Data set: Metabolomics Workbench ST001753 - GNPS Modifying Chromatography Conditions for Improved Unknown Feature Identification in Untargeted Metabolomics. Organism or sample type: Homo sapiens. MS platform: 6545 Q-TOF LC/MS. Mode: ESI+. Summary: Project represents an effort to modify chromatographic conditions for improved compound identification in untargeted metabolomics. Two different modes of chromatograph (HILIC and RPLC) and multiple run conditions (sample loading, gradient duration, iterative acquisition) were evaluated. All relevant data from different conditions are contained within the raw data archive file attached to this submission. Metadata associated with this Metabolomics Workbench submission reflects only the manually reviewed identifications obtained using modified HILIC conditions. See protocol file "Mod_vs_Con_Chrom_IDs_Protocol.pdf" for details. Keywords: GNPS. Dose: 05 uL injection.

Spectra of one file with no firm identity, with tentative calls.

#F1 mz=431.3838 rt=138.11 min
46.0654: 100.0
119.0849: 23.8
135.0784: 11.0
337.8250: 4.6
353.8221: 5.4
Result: By mass alone: 119.0849 C9H11+, 46.0654 C2H8N+. Tentative formulas, best first: C24H51N2O4+ (42% of fragment height). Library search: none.

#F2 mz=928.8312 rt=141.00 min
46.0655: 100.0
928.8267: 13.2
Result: Best ion formula, uncertain: C59H110NO6+.

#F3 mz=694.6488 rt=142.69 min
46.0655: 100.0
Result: By mass alone: 46.0655 C2H8N+. Tentative formulas, best first: C47H84NO2+ (41% of fragment height). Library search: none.

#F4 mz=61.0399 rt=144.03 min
44.0132: 100.0 = CH2NO+ loss of NH3
44.0511: 9.7
45.0560: 5.2
61.0383: 10.2
Result: Best ion formula, uncertain: CH5N2O+.
Ranked candidates for CH4N2O [M+H]+: Urea, NC(N)=O (45%) | none of these (55%)

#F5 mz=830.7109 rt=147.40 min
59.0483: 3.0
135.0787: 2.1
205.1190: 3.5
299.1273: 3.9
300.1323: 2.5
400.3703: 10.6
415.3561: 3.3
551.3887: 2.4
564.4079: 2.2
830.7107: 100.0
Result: Formula: undetermined. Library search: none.

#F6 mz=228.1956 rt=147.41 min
55.0540: 31.7 = C4H7+
67.0568: 29.6
72.9373: 18.6
81.0697: 52.4 = C6H9+
83.0859: 36.0 = C6H11+
93.0684: 17.8
95.0851: 100.0 = C7H11+
109.0993: 26.7
168.0176: 14.0
172.8616: 13.2
Result: Best ion formula, uncertain: C13H26NO2+. This spectrum alone may not be enough to confirm it.
